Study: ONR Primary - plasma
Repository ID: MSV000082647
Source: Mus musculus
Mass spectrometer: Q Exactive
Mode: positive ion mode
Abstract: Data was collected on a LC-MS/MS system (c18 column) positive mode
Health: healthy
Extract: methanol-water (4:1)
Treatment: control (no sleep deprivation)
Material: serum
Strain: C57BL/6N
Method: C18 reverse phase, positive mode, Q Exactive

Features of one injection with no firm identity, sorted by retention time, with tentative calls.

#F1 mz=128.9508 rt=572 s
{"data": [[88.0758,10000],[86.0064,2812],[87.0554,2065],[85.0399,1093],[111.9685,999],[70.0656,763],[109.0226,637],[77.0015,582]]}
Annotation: No confident formula. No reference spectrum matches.

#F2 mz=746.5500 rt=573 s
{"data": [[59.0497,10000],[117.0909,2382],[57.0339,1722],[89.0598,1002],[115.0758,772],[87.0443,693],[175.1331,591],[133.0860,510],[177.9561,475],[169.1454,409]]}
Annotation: Tentative formulas, best first: C51H72NO3+ (88% of fragment height). Assuming C51H72NO3+: fragment formulas: 175.1331 C9H19O3+, 117.0909 C6H13O2+, 115.0758 C6H11O2+, 87.0443 C4H7O2+, 59.0497 C3H7O+, 57.0339 C3H5O+. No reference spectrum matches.

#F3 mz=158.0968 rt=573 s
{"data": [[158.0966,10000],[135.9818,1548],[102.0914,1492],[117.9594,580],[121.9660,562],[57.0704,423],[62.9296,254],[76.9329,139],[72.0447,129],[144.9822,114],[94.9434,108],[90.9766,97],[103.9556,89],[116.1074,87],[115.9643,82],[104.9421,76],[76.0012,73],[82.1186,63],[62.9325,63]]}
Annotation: Reads as inorganic or metal-containing ion. A better scan would help confirm this.
